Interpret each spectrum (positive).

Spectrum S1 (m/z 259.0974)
259.0967 (999)[C15H15O4+ (precursor)] 205.0507 (274)[C11H9O4+ loss of C4H6] 229.0503 (197)[C13H9O4+ loss of C2H6] 189.0558 (75)[C11H9O3+ loss of C4H6O] 217.0537 (72) 227.0719 (57)[C14H11O3+ loss of CH4O] 201.0553 (42)[C12H9O3+ loss of C3H6O] 234.9425 (38) 206.0520 (27) 244.0733 (26) 203.0350 (26)[C11H7O4+ loss of C4H8] 171.0847 (25) 177.0535 (24)[C10H9O3+ loss of C5H6O] 202.0887 (23)
-> C15H15O4+; most likely C15H14O4 as [M+H]+. No structure assigned. Estimated probability 0.86. Retention 5.3 min.
Candidates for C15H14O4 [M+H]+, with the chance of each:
Xanthoxyletin, COc1c2c(cc3oc(=O)ccc13)OC(C)(C)C=C2, p=0.24
5-Methoxyseselin, COc1cc2c(c3oc(=O)ccc13)C=CC(C)(C)O2, p=0.07
other, p=0.69

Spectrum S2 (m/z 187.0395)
187.0392 (999)[C11H7O3+ (precursor)] 131.0503 (217)[C9H7O+ loss of C2O2] 159.0437 (49)[C10H7O2+ loss of CO] 133.0669 (25) 185.0676 (25) 174.0590 (17) 115.0551 (16)[C9H7+ loss of C2O3] 143.0526 (16) 171.0425 (15) 176.0638 (10) 129.0781 (10) 132.0486 (10) 162.0078 (9) 132.0331 (9)
-> C11H7O3+; most likely C11H6O3 as [M+H]+. No structure assigned. This scan alone may not settle the call. Estimated probability 0.81. Retention 5.5 min.
Candidates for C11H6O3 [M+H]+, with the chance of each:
angelicin, O=c1ccc2ccc3occc3c2o1, p=0.18
Pseudoisopsoralen, O=c1ccc2ccc3ccoc3c2o1, p=0.09
Psoralen, O=c1ccc2cc3ccoc3cc2o1, p=0.07
pyrano[3,2-b][1]benzofuran-2-one, O=c1ccc2oc3ccccc3c2o1, p=0.07
furo[2,3-f]chromen-9-one, O=c1ccoc2ccc3ccoc3c12, p=0.06
other, p=0.53

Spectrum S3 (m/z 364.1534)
243.1002 (999) 144.0408 (180)[C7H7NNaO+] 364.1515 (173)[C20H23NNaO4+ (precursor)] 244.1015 (113) 261.1104 (69) 243.0340 (65) 259.1199 (65) 362.0898 (59) 162.0514 (57)[C7H9NNaO2+] 339.0868 (54) 195.0435 (47)[C13H7O2+] 297.9100 (44) 357.0438 (43) 212.2245 (40)
-> Best ion formula, uncertain: C20H23NNaO4+. This scan alone may not settle the call. Estimated probability 0.77. Retention 5.6 min.

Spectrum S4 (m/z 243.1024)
243.1021 (999)[C15H15O3+ (precursor)] 229.0871 (544)[C14H13O3+ loss of CH2] 189.0554 (427)[C11H9O3+ loss of C4H6] 175.0432 (253) 159.0444 (238)[C10H7O2+ loss of C5H8O] 201.0567 (141) 131.0514 (121) 213.0558 (119)[C13H9O3+ loss of C2H6] 121.0306 (116) 173.0587 (112)[C11H9O2+ loss of C4H6O] 187.0831 (94) 161.0602 (90)[C10H9O2+ loss of C5H6O] 187.0364 (75) 201.0935 (64)
-> Composition C15H15O3+; not identified further. Estimated probability 0.96. Retention 5.4 min.
Candidates, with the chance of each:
Auraptenol, C=C(C)C(O)Cc1c(OC)ccc2ccc(=O)oc12 as [M+H-H2O]+, p=0.21
Micromarin F, COc1ccc2ccc(=O)oc2c1CC=C(C)CO as [M+H-H2O]+, p=0.07
Meranzin, COc1ccc2ccc(=O)oc2c1CC(O)C(C)(C)O as [M+H-2H2O]+, p=0.04
other, p=0.68

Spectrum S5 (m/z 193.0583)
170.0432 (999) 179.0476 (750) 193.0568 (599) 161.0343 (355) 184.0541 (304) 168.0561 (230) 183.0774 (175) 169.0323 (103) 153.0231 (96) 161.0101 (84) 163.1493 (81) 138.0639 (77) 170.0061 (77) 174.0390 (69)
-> Not annotated. Retention 5.3 min.

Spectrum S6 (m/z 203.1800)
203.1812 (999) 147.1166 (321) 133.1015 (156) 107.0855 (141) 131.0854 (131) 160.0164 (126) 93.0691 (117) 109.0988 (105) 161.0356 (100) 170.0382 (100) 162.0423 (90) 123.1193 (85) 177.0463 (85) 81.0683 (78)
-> Best ion formula, uncertain: C15H23+. Retention 5.7 min.

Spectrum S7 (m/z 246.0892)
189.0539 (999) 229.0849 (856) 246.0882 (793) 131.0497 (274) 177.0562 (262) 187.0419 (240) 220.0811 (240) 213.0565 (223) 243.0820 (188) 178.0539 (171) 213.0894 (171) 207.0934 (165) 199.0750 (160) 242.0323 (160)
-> Candidate ion formulas, none certain: C10H17NO4P+ 0.25. Retention 5.7 min.

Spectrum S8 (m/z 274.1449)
229.0860 (999)[C14H13O3+ loss of C2H7N] 230.0870 (113) 214.0605 (65) 266.0696 (41) 213.0582 (40)
-> Composition C16H20NO3+; not identified further. This scan alone may not settle the call. Estimated probability 0.94. Retention 5.4 min.

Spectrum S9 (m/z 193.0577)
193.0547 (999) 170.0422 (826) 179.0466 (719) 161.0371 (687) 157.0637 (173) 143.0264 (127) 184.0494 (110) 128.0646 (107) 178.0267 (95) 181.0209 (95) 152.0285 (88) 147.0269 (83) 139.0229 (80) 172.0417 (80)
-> Probably not a sample metabolite as such: calcium adduct ion, CaC6H17O2S+. Estimated probability 0.59. Retention 5.6 min.

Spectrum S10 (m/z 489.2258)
489.2262 (999)[C28H34NaO6+ (precursor)] 259.1002 (127) 445.2376 (127)[C27H34NaO4+ loss of CO2] 261.1838 (93) 401.2462 (65) 487.1756 (61) 189.0570 (55) 229.0862 (40)[C14H13O3+] 265.0842 (39) 373.1275 (33) 251.0686 (30) 259.1667 (30) 320.2095 (30) 386.1129 (30)
-> C28H34NaO6+; most likely C28H34O6 as [M+Na]+. No structure assigned. This scan alone may not settle the call. Estimated probability 0.81. Retention 5.6 min.

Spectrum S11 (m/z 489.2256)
261.1831 (999) 259.0971 (591)[C15H15O4+] 489.2262 (566)[C28H34NaO6+ (precursor)] 229.0862 (335)[C14H13O3+] 251.0641 (278) 265.0833 (220) 262.1863 (179) 260.1010 (168) 269.0798 (158) 259.1650 (137)[C15H24NaO2+] 279.0911 (132) 281.0786 (129) 386.1171 (118) 175.0409 (93)
-> C28H34NaO6+; most likely C28H34O6 as [M+Na]+. No structure assigned. This scan alone may not settle the call. Estimated probability 0.81. Retention 5.7 min.

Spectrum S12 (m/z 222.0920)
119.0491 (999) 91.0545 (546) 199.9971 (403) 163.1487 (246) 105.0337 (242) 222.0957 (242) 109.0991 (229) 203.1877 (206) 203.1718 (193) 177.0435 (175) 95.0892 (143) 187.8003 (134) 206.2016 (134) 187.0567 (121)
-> Best ion formula, uncertain: C15H12NO+. Retention 5.6 min.

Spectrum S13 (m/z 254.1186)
105.0330 (999)[C7H5O+] 254.1180 (863)[C16H16NO2+ (precursor)] 106.0439 (139) 139.0742 (57)[C8H11O2+] 177.0589 (56) 251.0126 (47) 98.9751 (42) 223.1376 (41) 243.0997 (39) 177.0079 (38) 212.0306 (38) 134.0677 (35) 142.9684 (35) 159.0003 (35)
-> Composition C16H16NO2+; not identified further. This scan alone may not settle the call. Estimated probability 0.97. Retention 5.3 min.

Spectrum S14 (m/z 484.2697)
189.0540 (999)[C11H9O3+] 259.0945 (795)[C15H15O4+] 281.1145 (646)[C18H17O3+] 229.0913 (548) 282.1249 (451) 252.0749 (386) 467.2453 (381)[C28H35O6+ loss of NH3] 220.1183 (372)[C9H18NO5+] 253.0761 (358) 132.0813 (353) 261.1903 (335) 230.0908 (311) 361.1763 (302) 455.1554 (293)
-> Best ion formula, uncertain: C28H38NO6+. This scan alone may not settle the call. Estimated probability 0.83. Retention 5.7 min.

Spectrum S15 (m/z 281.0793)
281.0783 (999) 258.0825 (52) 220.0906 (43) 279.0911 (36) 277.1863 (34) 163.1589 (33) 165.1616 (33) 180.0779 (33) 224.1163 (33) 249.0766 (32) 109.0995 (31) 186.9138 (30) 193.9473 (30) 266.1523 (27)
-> Best ion formula, uncertain: C15H14NaO4+. This scan alone may not settle the call. Retention 5.7 min.

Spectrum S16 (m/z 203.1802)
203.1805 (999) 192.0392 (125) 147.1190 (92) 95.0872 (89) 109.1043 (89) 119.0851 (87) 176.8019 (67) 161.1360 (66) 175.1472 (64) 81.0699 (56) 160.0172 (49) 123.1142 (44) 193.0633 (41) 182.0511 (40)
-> Composition C15H23+; not identified further. Retention 5.7 min.

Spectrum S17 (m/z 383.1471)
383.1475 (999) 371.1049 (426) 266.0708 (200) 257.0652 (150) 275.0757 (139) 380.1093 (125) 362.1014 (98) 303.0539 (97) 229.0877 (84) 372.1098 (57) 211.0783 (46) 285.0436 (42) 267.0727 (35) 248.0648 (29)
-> Best ion formula, uncertain: C22H23O6+. This scan alone may not settle the call. Retention 5.5 min.

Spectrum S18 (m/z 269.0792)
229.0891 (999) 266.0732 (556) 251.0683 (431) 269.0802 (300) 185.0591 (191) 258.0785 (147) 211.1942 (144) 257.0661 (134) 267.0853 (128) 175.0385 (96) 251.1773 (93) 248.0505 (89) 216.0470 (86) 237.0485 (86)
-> Best ion formula, uncertain: C14H14NaO4+. This scan alone may not settle the call. Much of the strong signal is not assigned to this ion. Retention 5.4 min.

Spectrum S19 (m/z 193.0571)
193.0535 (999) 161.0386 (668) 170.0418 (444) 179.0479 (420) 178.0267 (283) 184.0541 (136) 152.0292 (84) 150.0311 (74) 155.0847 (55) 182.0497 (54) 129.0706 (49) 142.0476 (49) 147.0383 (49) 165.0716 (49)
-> Probably not a sample metabolite as such: calcium adduct ion, CaC6H17O2S+. Estimated probability 0.59. Retention 5.5 min.

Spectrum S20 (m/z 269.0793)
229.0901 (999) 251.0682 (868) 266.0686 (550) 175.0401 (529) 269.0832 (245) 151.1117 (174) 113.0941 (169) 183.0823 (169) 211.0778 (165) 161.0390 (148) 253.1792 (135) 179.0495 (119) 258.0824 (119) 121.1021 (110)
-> Composition C14H14NaO4+; not identified further. This scan alone may not settle the call. Much of the strong signal is not assigned to this ion. Retention 5.4 min.

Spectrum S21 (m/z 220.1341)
152.0710 (999)[C8H10NO2+ loss of C5H8] 201.1651 (445) 135.0660 (118) 153.0725 (111) 159.1167 (105)[C12H15+ loss of CH3NO2] 203.1798 (99) 145.1007 (74)[C11H13+ loss of C2H5NO2] 146.1049 (67) 81.0680 (58) 123.1172 (51)[C9H15+ loss of C4H3NO2] 177.1606 (47) 147.1161 (45)[C11H15+ loss of C2H3NO2] 161.1291 (40) 134.0576 (39)
-> C13H18NO2+; most likely C13H17NO2 as [M+H]+. No structure assigned. Estimated probability 0.90. Retention 5.6 min.
Candidates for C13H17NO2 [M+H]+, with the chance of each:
CC(C)=CCOc1ccc(C(C)=NO)cc1, p=0.06
(NE)-N-[1-(4-cyclopentyloxyphenyl)ethylidene]hydroxylamine, CC(=NO)c1ccc(OC2CCCC2)cc1, p=0.04
other, p=0.90

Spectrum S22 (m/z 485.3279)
259.0969 (999)[C15H15O4+] 485.3246 (676)[C30H45O5+ (precursor)] 467.3105 (600) 395.2574 (588)[C26H35O3+ loss of C4H10O2] 413.2754 (550) 467.2410 (485) 449.3070 (275)[C30H41O3+ loss of 2 H2O] 189.0539 (269)[C11H9O3+] 327.2265 (258) 271.1678 (248)[C18H23O2+] 173.1314 (239)[C13H17+] 215.1458 (237) 233.1492 (229) 145.0999 (222)[C11H13+]
-> Best ion formula, uncertain: C30H45O5+. Estimated probability 0.86. Retention 5.6 min.

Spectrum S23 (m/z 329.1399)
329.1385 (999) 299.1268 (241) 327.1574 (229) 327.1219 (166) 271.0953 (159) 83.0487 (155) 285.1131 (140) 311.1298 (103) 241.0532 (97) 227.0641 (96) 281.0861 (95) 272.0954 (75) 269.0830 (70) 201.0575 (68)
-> Best ion formula, uncertain: C19H21O5+. This scan alone may not settle the call. Retention 5.7 min.

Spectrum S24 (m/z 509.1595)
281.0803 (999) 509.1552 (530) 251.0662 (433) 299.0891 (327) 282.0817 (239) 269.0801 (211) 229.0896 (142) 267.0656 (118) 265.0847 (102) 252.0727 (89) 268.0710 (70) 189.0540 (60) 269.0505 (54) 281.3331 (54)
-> Candidate ion formulas, none certain: C19H29N2O14+ 0.10. Retention 5.6 min.

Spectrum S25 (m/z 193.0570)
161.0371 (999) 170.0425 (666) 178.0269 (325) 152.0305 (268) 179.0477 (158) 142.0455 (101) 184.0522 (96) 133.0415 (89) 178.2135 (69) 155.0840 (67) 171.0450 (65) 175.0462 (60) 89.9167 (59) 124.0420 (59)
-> Probably not a sample metabolite as such: calcium adduct ion, CaC6H17O2S+. Estimated probability 0.59. Retention 5.5 min.

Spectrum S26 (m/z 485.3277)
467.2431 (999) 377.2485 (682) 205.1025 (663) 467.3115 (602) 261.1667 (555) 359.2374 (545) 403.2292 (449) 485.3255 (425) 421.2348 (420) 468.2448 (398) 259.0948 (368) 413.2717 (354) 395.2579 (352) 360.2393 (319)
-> Best ion formula, uncertain: C30H45O5+. This scan alone may not settle the call. Much of the strong signal is not assigned to this ion. Retention 5.6 min.

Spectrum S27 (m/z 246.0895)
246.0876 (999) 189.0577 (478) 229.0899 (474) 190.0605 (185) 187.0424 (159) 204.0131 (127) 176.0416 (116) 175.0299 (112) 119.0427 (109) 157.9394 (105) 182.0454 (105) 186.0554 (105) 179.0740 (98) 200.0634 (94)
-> Best ion formula, uncertain: C15H13NNaO+. Another ion of the same compound would help confirm this. Retention 5.7 min.

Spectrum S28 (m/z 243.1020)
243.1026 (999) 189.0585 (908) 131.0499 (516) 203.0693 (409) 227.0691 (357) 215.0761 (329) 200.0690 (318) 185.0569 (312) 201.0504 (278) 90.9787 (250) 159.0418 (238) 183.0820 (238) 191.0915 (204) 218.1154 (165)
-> Best ion formula, uncertain: C15H15O3+. Much of the strong signal is not assigned to this ion. Retention 5.6 min.

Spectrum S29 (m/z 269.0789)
229.0865 (999)[C14H13O3+ loss of HNaO] 266.0725 (606) 251.0685 (546)[C14H12NaO3+ loss of H2O] 230.0937 (346) 213.0550 (290)[C13H9O3+ loss of CH5NaO] 252.0752 (213) 214.0621 (184) 152.0650 (158) 184.0947 (158) 242.0709 (145) 258.0573 (145) 209.0688 (141) 230.0704 (128) 266.1069 (128)
-> Best ion formula, uncertain: C14H14NaO4+. This scan alone may not settle the call. Estimated probability 0.78. Retention 5.4 min.

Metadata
Organism: Citrus sinensis
Mass spectrometer: maXis 4G
Preparation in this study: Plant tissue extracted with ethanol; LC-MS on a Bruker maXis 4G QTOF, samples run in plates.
Sample: hlb disease rating: 3; strain: Parson Brown; genotype: rootstock: Sour Orange; health: Non-Survivor; material: Roots
Dataset: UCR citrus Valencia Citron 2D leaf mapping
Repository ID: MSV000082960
